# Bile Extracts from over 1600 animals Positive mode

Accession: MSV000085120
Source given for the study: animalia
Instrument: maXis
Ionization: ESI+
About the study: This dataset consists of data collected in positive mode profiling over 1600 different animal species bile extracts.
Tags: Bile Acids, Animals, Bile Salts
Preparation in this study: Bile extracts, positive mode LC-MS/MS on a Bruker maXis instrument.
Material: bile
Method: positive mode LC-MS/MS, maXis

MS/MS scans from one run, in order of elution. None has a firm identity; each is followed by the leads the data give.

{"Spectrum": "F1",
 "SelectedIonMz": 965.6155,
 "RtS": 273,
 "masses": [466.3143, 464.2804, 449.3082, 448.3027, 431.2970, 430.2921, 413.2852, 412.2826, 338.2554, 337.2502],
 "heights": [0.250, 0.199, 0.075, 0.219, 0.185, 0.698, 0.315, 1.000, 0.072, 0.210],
 "annotation": ["", "", "", "", "", "", "", "", "", "C24H33O+"]}
Assignment: Best ion formula, uncertain: C54H93O10S2+. This ion alone may not settle the call. Estimated probability 0.64.

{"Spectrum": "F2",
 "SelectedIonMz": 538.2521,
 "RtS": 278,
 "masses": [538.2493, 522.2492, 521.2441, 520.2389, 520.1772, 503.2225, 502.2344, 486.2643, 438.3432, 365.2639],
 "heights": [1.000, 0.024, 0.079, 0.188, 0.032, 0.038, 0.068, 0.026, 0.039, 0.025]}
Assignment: Precursor loses H2O to 520.2389. No confident formula. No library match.

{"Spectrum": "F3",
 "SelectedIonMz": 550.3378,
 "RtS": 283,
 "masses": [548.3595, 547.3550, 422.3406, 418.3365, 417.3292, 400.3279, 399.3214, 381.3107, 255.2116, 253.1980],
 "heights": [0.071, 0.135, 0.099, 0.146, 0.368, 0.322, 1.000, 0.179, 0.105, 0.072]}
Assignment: Ion formula C27H52NO8S+; adduct and structure open. A better scan would help confirm this.

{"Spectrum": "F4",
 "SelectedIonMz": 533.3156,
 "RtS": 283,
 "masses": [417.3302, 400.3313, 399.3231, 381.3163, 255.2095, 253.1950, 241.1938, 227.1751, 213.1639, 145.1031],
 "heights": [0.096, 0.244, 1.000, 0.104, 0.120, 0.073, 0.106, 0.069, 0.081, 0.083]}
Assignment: Ion formula C27H49O8S+; adduct and structure open. Much of the strong signal is not assigned to this ion.

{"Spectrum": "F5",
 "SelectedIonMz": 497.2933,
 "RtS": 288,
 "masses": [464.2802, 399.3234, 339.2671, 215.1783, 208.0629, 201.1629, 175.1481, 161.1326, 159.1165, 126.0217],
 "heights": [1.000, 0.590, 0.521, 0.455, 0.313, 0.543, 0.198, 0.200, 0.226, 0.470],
 "annotation": ["", "C27H43O2+ (loss of H2O4S)", "C24H35O+", "C16H23+", "", "C15H21+", "C13H19+", "C12H17+", "C12H15+", ""]}
Assignment: Ion formula C27H45O6S+; adduct and structure open. Class: Steroids and steroid derivatives. Estimated probability 0.95.

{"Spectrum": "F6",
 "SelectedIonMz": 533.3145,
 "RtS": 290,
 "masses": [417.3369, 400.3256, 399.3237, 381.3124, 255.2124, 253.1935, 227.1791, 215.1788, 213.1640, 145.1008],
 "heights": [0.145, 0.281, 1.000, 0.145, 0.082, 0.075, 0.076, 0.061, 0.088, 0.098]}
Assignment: Ion formula C27H49O8S+; adduct and structure open. Much of the strong signal is not assigned to this ion.

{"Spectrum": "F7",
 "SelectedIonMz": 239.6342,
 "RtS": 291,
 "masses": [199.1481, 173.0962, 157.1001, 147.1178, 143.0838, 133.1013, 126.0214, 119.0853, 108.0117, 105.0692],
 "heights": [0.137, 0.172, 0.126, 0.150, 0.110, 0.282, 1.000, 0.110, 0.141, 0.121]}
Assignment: No confident formula. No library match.

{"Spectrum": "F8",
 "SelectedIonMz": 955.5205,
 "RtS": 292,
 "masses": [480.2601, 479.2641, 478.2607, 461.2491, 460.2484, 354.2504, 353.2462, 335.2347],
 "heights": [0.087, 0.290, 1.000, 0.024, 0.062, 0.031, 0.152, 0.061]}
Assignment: Best ion formula, uncertain: C52H79N2O10S2+. This ion alone may not settle the call. Estimated probability 0.62.

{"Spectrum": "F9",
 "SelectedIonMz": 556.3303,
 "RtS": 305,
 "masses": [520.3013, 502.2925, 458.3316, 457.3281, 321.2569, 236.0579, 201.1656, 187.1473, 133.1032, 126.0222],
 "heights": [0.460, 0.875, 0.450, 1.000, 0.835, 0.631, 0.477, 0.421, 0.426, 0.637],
 "annotation": ["", "C26H46O7S+•", "", "C29H45O4+ (loss of H5NO3S)", "", "C8H14NO5S+", "C12H25S+", "C14H19+", "C7H17S+", "C2H8NO3S+"]}
Assignment: Likely formula C29H49NO7S ([M+H]+, ion C29H50NO7S+). Class: Steroids and steroid derivatives. Estimated probability 0.74.
Ranked candidates for C29H49NO7S [M+H]+: CC(C(=O)CCC(C)C1CCC2C3C(O)CC4CC(O)CCC4(C)C3CCC12C)C(=O)NCCS(=O)(=O)O (in silico) (0.13) | other (0.87)

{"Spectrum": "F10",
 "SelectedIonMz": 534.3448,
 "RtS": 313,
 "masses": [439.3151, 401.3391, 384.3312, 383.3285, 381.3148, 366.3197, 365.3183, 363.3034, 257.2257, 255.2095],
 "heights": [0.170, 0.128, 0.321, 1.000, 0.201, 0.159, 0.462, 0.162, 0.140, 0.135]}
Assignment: Ion formula C27H52NO7S+; adduct and structure open. A better scan would help confirm this.

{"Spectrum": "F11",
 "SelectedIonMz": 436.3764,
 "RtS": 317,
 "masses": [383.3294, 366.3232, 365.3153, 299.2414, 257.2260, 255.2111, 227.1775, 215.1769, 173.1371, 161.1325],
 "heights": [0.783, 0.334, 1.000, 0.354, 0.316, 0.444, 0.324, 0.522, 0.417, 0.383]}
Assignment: Ion formula C27H50NO3+; adduct and structure open. A better scan would help confirm this. Much of the strong signal is not assigned to this ion.

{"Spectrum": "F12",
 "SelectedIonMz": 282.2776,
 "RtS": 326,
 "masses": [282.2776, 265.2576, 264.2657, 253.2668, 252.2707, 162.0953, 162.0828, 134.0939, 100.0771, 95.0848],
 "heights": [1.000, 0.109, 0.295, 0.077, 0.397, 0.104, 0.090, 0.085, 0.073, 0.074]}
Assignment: Ion formula C18H36NO+; adduct and structure open.

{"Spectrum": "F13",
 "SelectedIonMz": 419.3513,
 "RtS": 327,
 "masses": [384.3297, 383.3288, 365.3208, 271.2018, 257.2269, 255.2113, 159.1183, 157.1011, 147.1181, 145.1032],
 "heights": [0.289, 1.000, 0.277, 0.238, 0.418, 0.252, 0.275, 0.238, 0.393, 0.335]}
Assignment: Ion formula C27H47O3+; adduct and structure open. A better scan would help confirm this.

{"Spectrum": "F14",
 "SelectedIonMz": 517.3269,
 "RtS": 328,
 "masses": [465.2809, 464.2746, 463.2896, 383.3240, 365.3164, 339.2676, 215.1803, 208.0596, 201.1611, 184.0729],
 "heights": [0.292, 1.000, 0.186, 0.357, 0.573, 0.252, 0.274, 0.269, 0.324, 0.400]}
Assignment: Ranked ion formulas (unconfirmed): C29H45N2O6+ 0.14. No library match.

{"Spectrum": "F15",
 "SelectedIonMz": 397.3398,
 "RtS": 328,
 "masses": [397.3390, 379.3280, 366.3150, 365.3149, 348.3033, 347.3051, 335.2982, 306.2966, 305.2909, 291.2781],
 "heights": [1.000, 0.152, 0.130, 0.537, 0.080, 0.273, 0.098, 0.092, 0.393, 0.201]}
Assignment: Precursor loses H2O to 379.3280, CH4O to 365.3149. No confident formula. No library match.

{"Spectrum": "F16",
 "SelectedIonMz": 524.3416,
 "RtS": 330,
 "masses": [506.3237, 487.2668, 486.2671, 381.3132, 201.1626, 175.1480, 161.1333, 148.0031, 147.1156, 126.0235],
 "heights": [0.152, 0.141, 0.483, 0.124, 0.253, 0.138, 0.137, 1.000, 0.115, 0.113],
 "annotation": ["", "", "", "C27H41O+", "C15H21+", "C13H19+", "", "", "C11H15+", ""]}
Assignment: Likely formula C29H51NO6S ([M+H-H2O]+, ion C29H50NO5S+). Class: Steroids and steroid derivatives. A better scan would help confirm this. Estimated probability 0.76.
Ranked candidates for C29H51NO6S [M+H-H2O]+: 3alpha,7alpha-dihydroxy-5beta-cholestan-26-oyl taurine, CC(CCCC(C)C1CCC2C3C(O)CC4CC(O)CCC4(C)C3CCC12C)C(=O)NCCS(=O)(=O)O (0.22) | other (0.78)

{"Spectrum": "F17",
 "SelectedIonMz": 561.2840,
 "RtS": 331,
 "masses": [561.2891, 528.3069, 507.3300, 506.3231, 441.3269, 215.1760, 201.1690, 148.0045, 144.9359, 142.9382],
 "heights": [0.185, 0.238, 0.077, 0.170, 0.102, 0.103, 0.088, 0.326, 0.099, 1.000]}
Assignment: No confident formula. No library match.

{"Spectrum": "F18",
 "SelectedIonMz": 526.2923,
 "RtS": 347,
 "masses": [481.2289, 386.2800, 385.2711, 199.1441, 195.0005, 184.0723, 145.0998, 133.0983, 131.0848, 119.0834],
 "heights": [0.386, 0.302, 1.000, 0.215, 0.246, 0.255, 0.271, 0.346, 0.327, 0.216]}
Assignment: Best ion formula, uncertain: C27H45NO7P+.

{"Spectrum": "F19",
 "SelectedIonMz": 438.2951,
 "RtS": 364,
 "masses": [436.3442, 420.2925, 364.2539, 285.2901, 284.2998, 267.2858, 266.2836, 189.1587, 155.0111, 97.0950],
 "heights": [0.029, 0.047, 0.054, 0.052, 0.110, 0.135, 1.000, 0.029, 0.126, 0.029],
 "annotation": ["", "", "", "", "", "", "C18H36N+", "", "", ""]}
Assignment: Likely the lipid LPE O-16:1 (C21H44NO6P, [M+H]+). A better scan would help confirm this. Estimated probability 0.86.

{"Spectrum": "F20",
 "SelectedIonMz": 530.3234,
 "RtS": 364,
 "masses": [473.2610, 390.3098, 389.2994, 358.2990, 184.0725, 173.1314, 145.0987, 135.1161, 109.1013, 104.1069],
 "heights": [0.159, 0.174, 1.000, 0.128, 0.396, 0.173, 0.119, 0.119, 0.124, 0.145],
 "annotation": ["C24H42O7P+ (loss of C3H7N)", "C21H45NO3P+", "", "", "C5H15NO4P+", "C13H17+", "", "C10H15+", "C8H13+", "C5H14NO+"]}
Assignment: Best ion formula, uncertain: C27H49NO7P+. Class: Glycerophospholipids. Estimated probability 0.84.

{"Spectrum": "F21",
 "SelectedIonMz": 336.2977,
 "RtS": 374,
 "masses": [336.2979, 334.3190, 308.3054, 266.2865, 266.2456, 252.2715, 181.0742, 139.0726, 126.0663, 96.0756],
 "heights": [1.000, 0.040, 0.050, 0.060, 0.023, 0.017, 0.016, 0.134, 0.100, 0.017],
 "annotation": ["C20H38N3O+ precursor", "", "C19H38N3+ (loss of CO)", "", "C17H32NO+ (loss of C3H6N2)", "", "", "C6H9N3O+•", "C5H8N3O+", ""]}
Assignment: Best ion formula, uncertain: C20H38N3O+. A better scan would help confirm this. Estimated probability 0.64.

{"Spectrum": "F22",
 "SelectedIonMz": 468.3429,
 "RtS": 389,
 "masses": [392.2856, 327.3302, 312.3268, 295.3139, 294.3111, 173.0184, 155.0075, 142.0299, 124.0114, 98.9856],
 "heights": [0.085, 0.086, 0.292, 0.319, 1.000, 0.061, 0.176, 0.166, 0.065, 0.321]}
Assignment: Ion formula C23H51NO6P+; adduct and structure open. A better scan would help confirm this.

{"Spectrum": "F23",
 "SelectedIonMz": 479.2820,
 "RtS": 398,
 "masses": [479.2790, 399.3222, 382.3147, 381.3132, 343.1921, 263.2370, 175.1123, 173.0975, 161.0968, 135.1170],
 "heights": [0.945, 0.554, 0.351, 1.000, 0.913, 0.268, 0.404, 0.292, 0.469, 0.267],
 "annotation": ["C27H43O5S+ precursor", "C27H43O2+ (loss of SO3)", "", "C27H41O+ (loss of H2O4S)", "C18H31O4S+", "C18H31O+", "C12H15O+", "", "C11H13O+", "C10H15+"]}
Assignment: Best ion formula, uncertain: C27H43O5S+. Class: Steroids and steroid derivatives. Estimated probability 0.69.
Ranked candidates for C27H42O5S [M+H]+: CC(CCCC(C)C1CCC2C3C=CC4=CC(=O)CCC4(C)C3CCC12C)COS(=O)(=O)O (in silico) (0.11) | other (0.89)

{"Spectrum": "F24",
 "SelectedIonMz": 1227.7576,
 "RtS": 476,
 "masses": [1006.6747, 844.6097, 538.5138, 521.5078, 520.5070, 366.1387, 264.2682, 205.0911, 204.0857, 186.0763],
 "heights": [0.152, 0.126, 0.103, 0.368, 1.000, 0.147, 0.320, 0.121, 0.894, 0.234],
 "annotation": ["", "C46H86NO12+", "", "", "", "C14H24NO10+", "C18H34N+", "", "C8H14NO5+", "C8H12NO4+"]}
Assignment: Ion formula C60H111N2O23+; adduct and structure open. Class: Sphingolipids. Estimated probability 0.92.

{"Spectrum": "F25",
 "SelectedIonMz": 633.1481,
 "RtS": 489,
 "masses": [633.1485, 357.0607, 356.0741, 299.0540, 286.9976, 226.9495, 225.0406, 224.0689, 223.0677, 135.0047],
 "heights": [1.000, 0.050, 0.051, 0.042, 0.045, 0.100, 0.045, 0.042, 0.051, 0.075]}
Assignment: Likely siloxane background ion. A better scan would help confirm this. Estimated probability 0.93.

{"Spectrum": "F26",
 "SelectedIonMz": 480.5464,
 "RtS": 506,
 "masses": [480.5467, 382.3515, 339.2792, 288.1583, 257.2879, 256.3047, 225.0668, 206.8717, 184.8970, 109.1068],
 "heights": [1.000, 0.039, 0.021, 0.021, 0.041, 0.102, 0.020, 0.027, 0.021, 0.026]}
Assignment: Best ion formula, uncertain: C33H70N+. A better scan would help confirm this.

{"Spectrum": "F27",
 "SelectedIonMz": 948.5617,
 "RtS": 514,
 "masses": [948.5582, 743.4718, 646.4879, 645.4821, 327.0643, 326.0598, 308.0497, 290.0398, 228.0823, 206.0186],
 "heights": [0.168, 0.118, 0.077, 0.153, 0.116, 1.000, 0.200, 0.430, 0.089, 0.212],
 "annotation": ["C49H84NNaO13P+ precursor", "", "", "", "", "", "", "", "C8H15NNaO5+", "C4H10NNaO5P+"]}
Assignment: Likely formula C49H84NO13P ([M+Na]+, ion C49H84NNaO13P+). Class: Glycerophospholipids. Estimated probability 0.89.
Ranked candidates for C49H84NO13P [M+Na]+: CCC=CCC=CCC=CCC=CCC=CCC=CCCC(=O)OC(COC(=O)CCCCCCCCCCCCCCC)COP(=O)(O)OCCNCC1(O)OCC(O)C(O)C1O (0.46) | CCCCCC=CCC=CCC=CCC=CCCCC(=O)OC(COC(=O)CCCCCCCC=CCC=CCCCCC)COP(=O)(O)OCCNCC1(O)OCC(O)C(O)C1O (0.07) | other (0.47)

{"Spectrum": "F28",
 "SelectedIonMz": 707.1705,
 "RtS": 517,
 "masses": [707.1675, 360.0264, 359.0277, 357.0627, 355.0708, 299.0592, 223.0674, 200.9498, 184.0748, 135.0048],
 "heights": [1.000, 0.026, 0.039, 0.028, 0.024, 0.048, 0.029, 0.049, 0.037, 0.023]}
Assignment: Likely siloxane background ion. A better scan would help confirm this. Estimated probability 0.92.

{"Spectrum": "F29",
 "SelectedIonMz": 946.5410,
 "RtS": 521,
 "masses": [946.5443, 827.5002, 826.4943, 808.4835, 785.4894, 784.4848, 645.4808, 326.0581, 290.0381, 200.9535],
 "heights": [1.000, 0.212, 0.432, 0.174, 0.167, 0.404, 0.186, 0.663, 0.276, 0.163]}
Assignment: Precursor loses C6H10O5 to 784.4848. No confident formula. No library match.

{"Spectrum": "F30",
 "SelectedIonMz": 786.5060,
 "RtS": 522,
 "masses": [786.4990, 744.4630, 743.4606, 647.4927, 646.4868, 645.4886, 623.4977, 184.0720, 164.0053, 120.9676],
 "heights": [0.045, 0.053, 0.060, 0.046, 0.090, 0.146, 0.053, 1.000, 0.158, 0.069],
 "annotation": ["C43H74NNaO8P+ precursor", "", "C41H69NaO8P+ (loss of C2H5N)", "", "", "", "", "", "", "C2H2O4P+"]}
Assignment: Best ion formula, uncertain: C43H74NNaO8P+. Estimated probability 0.52.

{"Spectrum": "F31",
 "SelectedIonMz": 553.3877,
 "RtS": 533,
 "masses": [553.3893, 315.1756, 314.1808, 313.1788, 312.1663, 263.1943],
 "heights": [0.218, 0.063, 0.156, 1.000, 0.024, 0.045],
 "annotation": ["C30H58NaO5S+ precursor", "", "", "C15H30NaO3S+", "", ""]}
Assignment: Likely formula C30H58O5S ([M+Na]+, ion C30H58NaO5S+). Estimated probability 0.71.
Ranked candidates for C30H58O5S [M+Na]+: Didodecyl 3,3'-sulphinylbispropionate, CCCCCCCCCCCCOC(=O)CC[S+]([O-])CCC(=O)OCCCCCCCCCCCC (0.37) | other (0.63)

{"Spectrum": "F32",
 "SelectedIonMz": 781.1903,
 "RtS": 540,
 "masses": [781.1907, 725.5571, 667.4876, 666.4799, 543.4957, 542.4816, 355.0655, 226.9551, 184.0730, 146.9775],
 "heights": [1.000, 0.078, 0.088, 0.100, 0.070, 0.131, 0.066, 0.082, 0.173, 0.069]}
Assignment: Likely siloxane background ion. A better scan would help confirm this. Estimated probability 0.92.

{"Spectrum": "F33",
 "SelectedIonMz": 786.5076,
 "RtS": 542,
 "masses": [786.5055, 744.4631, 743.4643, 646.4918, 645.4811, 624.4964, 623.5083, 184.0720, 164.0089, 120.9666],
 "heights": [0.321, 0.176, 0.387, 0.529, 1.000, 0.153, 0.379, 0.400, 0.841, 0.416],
 "annotation": ["C43H74NNaO8P+ precursor", "C41H70NaO8P+•", "C41H69NaO8P+ (loss of C2H5N)", "", "", "", "", "", "", ""]}
Assignment: Ion formula C43H74NNaO8P+; adduct and structure open. Class: Glycerophospholipids. Estimated probability 0.98.

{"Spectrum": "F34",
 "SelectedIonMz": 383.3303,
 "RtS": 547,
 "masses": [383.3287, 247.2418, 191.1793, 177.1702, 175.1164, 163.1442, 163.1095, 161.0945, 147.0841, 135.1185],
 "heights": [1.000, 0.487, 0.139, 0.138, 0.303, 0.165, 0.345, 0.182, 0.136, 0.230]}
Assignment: Ion formula C27H43O+; adduct and structure open. A better scan would help confirm this.
